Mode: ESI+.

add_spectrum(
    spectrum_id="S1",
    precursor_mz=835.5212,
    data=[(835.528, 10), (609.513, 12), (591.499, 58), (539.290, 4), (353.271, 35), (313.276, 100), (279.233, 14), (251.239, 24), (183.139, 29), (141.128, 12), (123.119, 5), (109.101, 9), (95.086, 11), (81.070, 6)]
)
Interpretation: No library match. No confident formula. By mass alone: 109.101 C8H13+, 95.086 C7H11+, 81.070 C6H9+. Eluted at 844 s.

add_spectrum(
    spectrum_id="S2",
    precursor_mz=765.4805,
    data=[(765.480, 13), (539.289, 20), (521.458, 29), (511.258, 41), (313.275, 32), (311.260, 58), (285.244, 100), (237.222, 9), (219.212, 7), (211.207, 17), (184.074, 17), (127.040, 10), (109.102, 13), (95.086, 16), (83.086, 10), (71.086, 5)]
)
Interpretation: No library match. No confident formula. By mass alone: 109.102 C8H13+, 95.086 C7H11+, 83.086 C6H11+, 71.086 C5H11+. Eluted at 851 s.

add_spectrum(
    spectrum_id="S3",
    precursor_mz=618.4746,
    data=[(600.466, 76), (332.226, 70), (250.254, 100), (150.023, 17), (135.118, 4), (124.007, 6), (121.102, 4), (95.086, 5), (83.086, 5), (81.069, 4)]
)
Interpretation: Composition C34H68NO6S+; not identified further. Class: Fatty Acyls. Eluted at 852 s.
Assigned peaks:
  600.466 = C34H66NO5S+ (H2O lost)
  332.226 = C17H34NO3S+
  150.023 = C4H8NO3S+
  124.007 = C2H6NO3S+
  95.086 = C7H11+
  83.086 = C6H11+

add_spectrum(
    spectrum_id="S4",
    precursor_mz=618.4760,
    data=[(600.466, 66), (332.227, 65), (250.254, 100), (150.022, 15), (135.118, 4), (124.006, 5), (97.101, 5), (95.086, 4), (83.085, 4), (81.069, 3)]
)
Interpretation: [M+H]+ of C34H67NO6S; a weak lead is Flavocristamide A, CC(C)CCCCCCCCCC=CC(O)C(CS(=O)(=O)O)NC(=O)CC(O)CCCCCCCCCCCC(C)C or something close to it. Eluted at 854 s.
Assigned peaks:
  600.466 = C34H66NO5S+ (H2O lost)
  250.254 = C17H32N+
  150.022 = C4H8NO3S+
  124.006 = C2H6NO3S+
  97.101 = C7H13+
  83.085 = C6H11+
Chance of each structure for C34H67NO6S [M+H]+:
  Flavocristamide A, CC(C)CCCCCCCCCC=CC(O)C(CS(=O)(=O)O)NC(=O)CC(O)CCCCCCCCCCCC(C)C, p=0.38
  CCCCCCCCCCCCC=CC(O)C(CS(=O)(=O)O)NC(=O)C(O)CCCCCCCCCCCCCCC, p=0.04
  other, p=0.58

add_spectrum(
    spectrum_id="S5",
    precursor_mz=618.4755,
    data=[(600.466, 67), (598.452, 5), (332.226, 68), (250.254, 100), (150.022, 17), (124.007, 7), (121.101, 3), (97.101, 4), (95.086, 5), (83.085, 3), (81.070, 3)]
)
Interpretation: Composition C34H68NO6S+; not identified further. Class: Fatty Acyls. Eluted at 855 s.
Assigned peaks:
  600.466 = C34H66NO5S+ (H2O lost)
  332.226 = C17H34NO3S+
  150.022 = C4H8NO3S+
  124.007 = C2H6NO3S+
  97.101 = C7H13+
  95.086 = C7H11+

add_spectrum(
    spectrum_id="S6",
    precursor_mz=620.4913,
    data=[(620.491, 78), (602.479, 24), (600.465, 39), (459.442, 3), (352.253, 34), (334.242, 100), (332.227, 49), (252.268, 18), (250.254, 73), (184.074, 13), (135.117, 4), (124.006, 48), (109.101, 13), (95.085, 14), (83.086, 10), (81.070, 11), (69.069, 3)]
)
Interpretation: [M+H]+ of C34H69NO6S; a weak lead is CCCCCCCCCCCCCCCC(O)C(=O)NC(CS(=O)(=O)O)C(O)CCCCCCCCCCCCCC or something close to it. Class: Fatty Acyls. Eluted at 861 s.
Assigned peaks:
  620.491 = C34H70NO6S+ (precursor)
  602.479 = C34H68NO5S+ (H2O lost)
  352.253 = C17H38NO4S+
  334.242 = C17H36NO3S+
  252.268 = C17H34N+
  250.254 = C17H32N+
  124.006 = C2H6NO3S+
  109.101 = C8H13+
  95.085 = C7H11+
  83.086 = C6H11+
  81.070 = C6H9+
Chance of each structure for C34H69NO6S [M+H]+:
  Sulfobacin A, CC(C)CCCCCCCCCCCC(O)CC(=O)NC(CS(=O)(=O)O)C(O)CCCCCCCCCCCC(C)C, p=0.21
  CCCCCCCCCCCCCCCC(O)C(=O)NC(CS(=O)(=O)O)C(O)CCCCCCCCCCCCCC, p=0.13
  other, p=0.66

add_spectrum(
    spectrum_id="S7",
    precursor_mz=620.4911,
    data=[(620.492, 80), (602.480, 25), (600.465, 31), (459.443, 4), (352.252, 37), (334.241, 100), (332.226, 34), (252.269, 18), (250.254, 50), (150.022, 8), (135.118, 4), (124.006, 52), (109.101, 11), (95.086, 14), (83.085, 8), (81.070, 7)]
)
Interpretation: [M+H]+ of C34H69NO6S; a weak lead is CCCCCCCCCCCCCCCC(O)C(=O)NC(CS(=O)(=O)O)C(O)CCCCCCCCCCCCCC or something close to it. Class: Fatty Acyls. Eluted at 862 s.
Assigned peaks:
  620.492 = C34H70NO6S+ (precursor)
  602.480 = C34H68NO5S+ (H2O lost)
  352.252 = C17H38NO4S+
  334.241 = C17H36NO3S+
  332.226 = C17H34NO3S+
  252.269 = C17H34N+
  250.254 = C17H32N+
  150.022 = C4H8NO3S+
  124.006 = C2H6NO3S+
  109.101 = C8H13+
  95.086 = C7H11+
  83.085 = C6H11+
  81.070 = C6H9+
Chance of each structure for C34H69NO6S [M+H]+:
  Sulfobacin A, CC(C)CCCCCCCCCCCC(O)CC(=O)NC(CS(=O)(=O)O)C(O)CCCCCCCCCCCC(C)C, p=0.21
  CCCCCCCCCCCCCCCC(O)C(=O)NC(CS(=O)(=O)O)C(O)CCCCCCCCCCCCCC, p=0.13
  other, p=0.66

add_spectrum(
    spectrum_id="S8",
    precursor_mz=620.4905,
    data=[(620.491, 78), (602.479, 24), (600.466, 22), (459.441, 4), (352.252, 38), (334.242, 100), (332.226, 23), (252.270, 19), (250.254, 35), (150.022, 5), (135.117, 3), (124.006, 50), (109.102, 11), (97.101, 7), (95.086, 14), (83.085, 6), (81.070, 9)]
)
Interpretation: [M+H]+ of C34H69NO6S; a weak lead is Sulfobacin A, CC(C)CCCCCCCCCCCC(O)CC(=O)NC(CS(=O)(=O)O)C(O)CCCCCCCCCCCC(C)C or something close to it. Class: Fatty Acyls. Eluted at 863 s.
Assigned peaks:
  620.491 = C34H70NO6S+ (precursor)
  602.479 = C34H68NO5S+ (H2O lost)
  352.252 = C17H38NO4S+
  334.242 = C17H36NO3S+
  332.226 = C17H34NO3S+
  150.022 = C4H8NO3S+
  124.006 = C2H6NO3S+
  109.102 = C8H13+
  97.101 = C7H13+
  95.086 = C7H11+
  83.085 = C6H11+
  81.070 = C6H9+
Chance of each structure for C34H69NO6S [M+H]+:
  Sulfobacin A, CC(C)CCCCCCCCCCCC(O)CC(=O)NC(CS(=O)(=O)O)C(O)CCCCCCCCCCCC(C)C, p=0.50
  CCCCCCCCCCCCCCCC(O)C(=O)NC(CS(=O)(=O)O)C(O)CCCCCCCCCCCCCC, p=0.09
  other, p=0.41

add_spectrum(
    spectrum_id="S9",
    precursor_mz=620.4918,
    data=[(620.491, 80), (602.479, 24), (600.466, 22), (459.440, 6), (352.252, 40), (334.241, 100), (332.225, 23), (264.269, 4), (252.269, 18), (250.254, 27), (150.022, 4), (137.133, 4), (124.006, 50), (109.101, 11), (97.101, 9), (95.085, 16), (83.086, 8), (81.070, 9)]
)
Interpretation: [M+H]+ of C34H69NO6S; a weak lead is CCCCCCCCCCCCCCCC(O)C(=O)NC(CS(=O)(=O)O)C(O)CCCCCCCCCCCCCC or something close to it. Class: Fatty Acyls. Eluted at 865 s.
Assigned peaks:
  620.491 = C34H70NO6S+ (precursor)
  602.479 = C34H68NO5S+ (H2O lost)
  459.440 = C28H59O4+
  352.252 = C17H38NO4S+
  334.241 = C17H36NO3S+
  332.225 = C17H34NO3S+
  252.269 = C17H34N+
  250.254 = C17H32N+
  150.022 = C4H8NO3S+
  124.006 = C2H6NO3S+
  109.101 = C8H13+
  97.101 = C7H13+
  95.085 = C7H11+
  83.086 = C6H11+
  81.070 = C6H9+
Chance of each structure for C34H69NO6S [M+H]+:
  Sulfobacin A, CC(C)CCCCCCCCCCCC(O)CC(=O)NC(CS(=O)(=O)O)C(O)CCCCCCCCCCCC(C)C, p=0.21
  CCCCCCCCCCCCCCCC(O)C(=O)NC(CS(=O)(=O)O)C(O)CCCCCCCCCCCCCC, p=0.13
  other, p=0.66

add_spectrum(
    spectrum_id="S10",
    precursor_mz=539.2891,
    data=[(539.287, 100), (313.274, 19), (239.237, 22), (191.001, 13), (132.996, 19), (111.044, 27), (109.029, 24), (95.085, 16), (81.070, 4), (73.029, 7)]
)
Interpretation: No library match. Tentative formulas, best first: C25H49O8P2+, score 0.30. By mass alone: 111.044 C6H7O2+, 109.029 C6H5O2+, 95.085 C7H11+, 81.070 C6H9+, 73.029 C3H5O2+. Eluted at 879 s.

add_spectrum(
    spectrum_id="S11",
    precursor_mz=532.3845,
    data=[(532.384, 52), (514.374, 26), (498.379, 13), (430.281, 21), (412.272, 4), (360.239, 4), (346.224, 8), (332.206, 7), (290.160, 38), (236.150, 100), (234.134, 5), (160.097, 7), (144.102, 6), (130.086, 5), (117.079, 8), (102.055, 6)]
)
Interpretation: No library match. Tentative formulas, best first: C28H54NO8+, score 0.87. If right, neutral C28H53NO8, [M+H]+. If C28H54NO8+: main product ions: 514.374 C28H52NO7+, 430.281 C22H40NO7+, 332.206 C16H30NO6+, 290.160 C13H24NO6+, 236.150 C10H22NO5+, 234.134 C10H20NO5+, 160.097 C7H14NO3+, 144.102 C7H14NO2+, 130.086 C6H12NO2+, 102.055 C4H8NO2+. Mass differences fit H2O to 514.374. Eluted at 882 s.

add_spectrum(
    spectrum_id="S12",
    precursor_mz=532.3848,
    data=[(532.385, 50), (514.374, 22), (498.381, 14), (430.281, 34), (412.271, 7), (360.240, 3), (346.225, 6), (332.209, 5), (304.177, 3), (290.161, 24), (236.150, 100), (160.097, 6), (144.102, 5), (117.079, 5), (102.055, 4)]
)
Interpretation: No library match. No confident formula. Mass differences fit H2O to 514.374. By mass alone: 160.097 C7H14NO3+, 144.102 C7H14NO2+. Eluted at 885 s.

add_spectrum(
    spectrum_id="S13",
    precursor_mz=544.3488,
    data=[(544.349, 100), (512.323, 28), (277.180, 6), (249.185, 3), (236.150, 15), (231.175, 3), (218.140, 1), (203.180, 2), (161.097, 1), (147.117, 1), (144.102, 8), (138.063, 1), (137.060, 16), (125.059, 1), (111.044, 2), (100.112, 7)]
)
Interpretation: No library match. Tentative formulas, best first: C28H50NO9+, score 0.38. Mass differences fit CH4O to 512.323. By mass alone: 144.102 C7H14NO2+, 111.044 C6H7O2+, 100.112 C6H14N+. Eluted at 900 s.

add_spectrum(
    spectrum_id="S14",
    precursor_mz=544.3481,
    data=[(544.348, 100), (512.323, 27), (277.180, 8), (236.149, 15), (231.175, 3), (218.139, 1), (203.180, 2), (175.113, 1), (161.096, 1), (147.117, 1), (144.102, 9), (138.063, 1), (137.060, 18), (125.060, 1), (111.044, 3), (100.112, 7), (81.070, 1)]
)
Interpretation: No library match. Tentative formulas, best first: C28H50NO9+, score 0.73. If C28H50NO9+: fragment formulas: 512.323 C27H46NO8+, 277.180 C17H25O3+, 236.149 C10H22NO5+, 231.175 C16H23O+, 203.180 C15H23+, 144.102 C7H14NO2+, 137.060 C8H9O2+, 125.060 C7H9O2+, 111.044 C6H7O2+, 100.112 C6H14N+. Mass differences fit CH4O to 512.323. Eluted at 903 s.

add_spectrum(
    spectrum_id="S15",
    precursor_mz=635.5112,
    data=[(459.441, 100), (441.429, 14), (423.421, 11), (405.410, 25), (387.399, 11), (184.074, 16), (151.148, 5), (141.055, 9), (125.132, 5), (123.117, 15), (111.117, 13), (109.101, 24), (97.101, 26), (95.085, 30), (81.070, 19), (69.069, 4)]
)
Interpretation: Likely formula C35H70O9 ([M+H]+, ion C35H71O9+). Eluted at 913 s.
Assigned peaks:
  459.441 = C28H59O4+
  441.429 = C28H57O3+
  423.421 = C28H55O2+
  151.148 = C11H19+
  125.132 = C9H17+
  123.117 = C9H15+
  111.117 = C8H15+
  109.101 = C8H13+
  97.101 = C7H13+
  95.085 = C7H11+
  81.070 = C6H9+

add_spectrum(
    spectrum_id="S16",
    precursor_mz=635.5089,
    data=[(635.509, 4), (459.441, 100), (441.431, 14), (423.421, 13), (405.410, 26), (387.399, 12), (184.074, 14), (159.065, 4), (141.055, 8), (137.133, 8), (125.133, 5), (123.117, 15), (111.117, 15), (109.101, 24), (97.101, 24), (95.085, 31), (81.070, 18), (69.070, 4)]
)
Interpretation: Likely formula C35H70O9 ([M+H]+, ion C35H71O9+). Eluted at 914 s.
Assigned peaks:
  635.509 = C35H71O9+ (precursor)
  459.441 = C28H59O4+
  441.431 = C28H57O3+
  423.421 = C28H55O2+
  159.065 = C7H11O4+
  141.055 = C7H9O3+
  137.133 = C10H17+
  125.133 = C9H17+
  123.117 = C9H15+
  111.117 = C8H15+
  109.101 = C8H13+
  97.101 = C7H13+
  95.085 = C7H11+
  81.070 = C6H9+
  69.070 = C5H9+

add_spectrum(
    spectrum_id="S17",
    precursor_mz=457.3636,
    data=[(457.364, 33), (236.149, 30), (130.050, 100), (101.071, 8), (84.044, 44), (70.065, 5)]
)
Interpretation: Ion formula probably C25H49N2O5+. Eluted at 915 s.
Assigned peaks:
  457.364 = C25H49N2O5+ (precursor)
  236.149 = C10H22NO5+
  130.050 = C5H8NO3+
  101.071 = C4H9N2O+
  84.044 = C4H6NO+
  70.065 = C4H8N+

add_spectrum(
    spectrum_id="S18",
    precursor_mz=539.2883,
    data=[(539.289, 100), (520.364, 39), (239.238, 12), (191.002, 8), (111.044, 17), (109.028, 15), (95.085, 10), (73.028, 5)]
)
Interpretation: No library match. No confident formula. By mass alone: 111.044 C6H7O2+, 109.028 C6H5O2+, 95.085 C7H11+, 73.028 C3H5O2+. Eluted at 926 s.

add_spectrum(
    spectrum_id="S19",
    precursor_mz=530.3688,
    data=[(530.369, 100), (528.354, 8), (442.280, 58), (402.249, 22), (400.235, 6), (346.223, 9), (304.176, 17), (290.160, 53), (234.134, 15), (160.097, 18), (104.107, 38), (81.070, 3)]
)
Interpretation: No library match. Tentative formulas, best first: C28H52NO8+, score 0.69. If C28H52NO8+: assigned ions: 442.280 C23H40NO7+, 402.249 C20H36NO7+, 346.223 C17H32NO6+, 304.176 C14H26NO6+, 290.160 C13H24NO6+, 234.134 C10H20NO5+, 160.097 C7H14NO3+, 104.107 C5H14NO+, 81.070 C6H9+. Eluted at 928 s.

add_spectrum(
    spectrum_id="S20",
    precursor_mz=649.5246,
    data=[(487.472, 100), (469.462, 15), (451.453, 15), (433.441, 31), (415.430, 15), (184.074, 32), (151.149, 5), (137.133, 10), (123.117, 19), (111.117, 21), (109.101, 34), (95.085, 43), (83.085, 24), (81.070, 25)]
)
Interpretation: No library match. Tentative formulas, best first: C37H69N4O5+, score 0.19; C35H74N2O6P+, score 0.12. Mass differences fit C6H10O5 to 487.472, C6H12O6 to 469.462. By mass alone: 137.133 C10H17+, 123.117 C9H15+, 111.117 C8H15+, 109.101 C8H13+, 95.085 C7H11+, 83.085 C6H11+, 81.070 C6H9+. Eluted at 929 s.

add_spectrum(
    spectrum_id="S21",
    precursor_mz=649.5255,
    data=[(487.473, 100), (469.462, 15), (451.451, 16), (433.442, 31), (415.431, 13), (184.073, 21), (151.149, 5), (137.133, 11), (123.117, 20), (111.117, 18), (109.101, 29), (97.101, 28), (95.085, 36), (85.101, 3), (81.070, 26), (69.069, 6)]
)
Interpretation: [M+H]+ of C36H72O9; a weak lead is 1-(O-glucopyranosyl)-(1,3R,27S,29R)-triacontanetetrol, CC(O)CC(O)CCCCCCCCCCCCCCCCCCCCCCCC(O)CCOC1OC(CO)C(O)C(O)C1O or something close to it. Eluted at 931 s.
Assigned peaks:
  487.473 = C30H63O4+
  469.462 = C30H61O3+
  451.451 = C30H59O2+
  184.073 = C9H12O4+•
  151.149 = C11H19+
  137.133 = C10H17+
  123.117 = C9H15+
  111.117 = C8H15+
  109.101 = C8H13+
  97.101 = C7H13+
  95.085 = C7H11+
  81.070 = C6H9+
  69.069 = C5H9+
Chance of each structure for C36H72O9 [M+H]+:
  1-(O-glucopyranosyl)-(1,3R,27S,29R)-triacontanetetrol, CC(O)CC(O)CCCCCCCCCCCCCCCCCCCCCCCC(O)CCOC1OC(CO)C(O)C(O)C1O, p=0.61
  other, p=0.39

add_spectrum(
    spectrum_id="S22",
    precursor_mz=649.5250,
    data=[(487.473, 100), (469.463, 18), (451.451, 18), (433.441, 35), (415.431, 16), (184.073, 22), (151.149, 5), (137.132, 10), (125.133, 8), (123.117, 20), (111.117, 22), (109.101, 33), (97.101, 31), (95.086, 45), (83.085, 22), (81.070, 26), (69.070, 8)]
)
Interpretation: [M+H]+ of C36H72O9; a weak lead is 1-(O-glucopyranosyl)-(1,3R,27S,29R)-triacontanetetrol, CC(O)CC(O)CCCCCCCCCCCCCCCCCCCCCCCC(O)CCOC1OC(CO)C(O)C(O)C1O or something close to it. Class: Fatty Acyls. Eluted at 932 s.
Assigned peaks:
  487.473 = C30H63O4+
  469.463 = C30H61O3+
  451.451 = C30H59O2+
  184.073 = C9H12O4+•
  151.149 = C11H19+
  137.132 = C10H17+
  125.133 = C9H17+
  123.117 = C9H15+
  111.117 = C8H15+
  109.101 = C8H13+
  97.101 = C7H13+
  95.086 = C7H11+
  83.085 = C6H11+
  81.070 = C6H9+
  69.070 = C5H9+
Chance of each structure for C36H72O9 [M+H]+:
  1-(O-glucopyranosyl)-(1,3R,27S,29R)-triacontanetetrol, CC(O)CC(O)CCCCCCCCCCCCCCCCCCCCCCCC(O)CCOC1OC(CO)C(O)C(O)C1O, p=0.61
  other, p=0.39

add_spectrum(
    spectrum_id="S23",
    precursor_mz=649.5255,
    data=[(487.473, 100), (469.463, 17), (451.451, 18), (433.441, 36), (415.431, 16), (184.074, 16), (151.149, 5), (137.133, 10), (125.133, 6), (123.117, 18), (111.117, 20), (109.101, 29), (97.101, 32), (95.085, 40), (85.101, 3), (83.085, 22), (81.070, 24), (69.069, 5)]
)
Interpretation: [M+H]+ of C36H72O9; a weak lead is 1-(O-glucopyranosyl)-(1,3R,27S,29R)-triacontanetetrol, CC(O)CC(O)CCCCCCCCCCCCCCCCCCCCCCCC(O)CCOC1OC(CO)C(O)C(O)C1O or something close to it. Class: Fatty Acyls. Eluted at 934 s.
Assigned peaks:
  487.473 = C30H63O4+
  469.463 = C30H61O3+
  451.451 = C30H59O2+
  137.133 = C10H17+
  125.133 = C9H17+
  123.117 = C9H15+
  111.117 = C8H15+
  109.101 = C8H13+
  97.101 = C7H13+
  95.085 = C7H11+
  83.085 = C6H11+
  81.070 = C6H9+
  69.069 = C5H9+
Chance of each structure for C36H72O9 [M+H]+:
  1-(O-glucopyranosyl)-(1,3R,27S,29R)-triacontanetetrol, CC(O)CC(O)CCCCCCCCCCCCCCCCCCCCCCCC(O)CCOC1OC(CO)C(O)C(O)C1O, p=0.61
  other, p=0.39

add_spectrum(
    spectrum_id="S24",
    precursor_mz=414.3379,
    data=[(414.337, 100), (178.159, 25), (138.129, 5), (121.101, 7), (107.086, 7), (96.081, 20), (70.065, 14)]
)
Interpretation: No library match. Tentative formulas, best first: C27H44NO2+, score 0.46. By mass alone: 121.101 C9H13+, 107.086 C8H11+, 96.081 C6H10N+, 70.065 C4H8N+. Often a marker: 70.065 (proline immonium); isomers are possible. Eluted at 934 s.

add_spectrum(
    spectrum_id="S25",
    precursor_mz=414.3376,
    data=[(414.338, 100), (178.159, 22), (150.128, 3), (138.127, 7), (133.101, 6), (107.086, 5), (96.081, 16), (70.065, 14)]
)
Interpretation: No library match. Tentative formulas, best first: C27H44NO2+, score 0.66. If right, neutral C27H43NO2, [M+H]+. If C27H44NO2+: fragment formulas: 178.159 C12H20N+, 150.128 C10H16N+, 138.127 C9H16N+, 133.101 C10H13+, 107.086 C8H11+, 96.081 C6H10N+, 70.065 C4H8N+. Eluted at 935 s.

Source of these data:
Organism or sample type: Dichothrix
Mass spectrometer: impact II
Preparation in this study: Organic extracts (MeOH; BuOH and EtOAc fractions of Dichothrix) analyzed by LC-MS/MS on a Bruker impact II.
This injection: extract: butanol
Title: Sea Urchin Feeding studies
MassIVE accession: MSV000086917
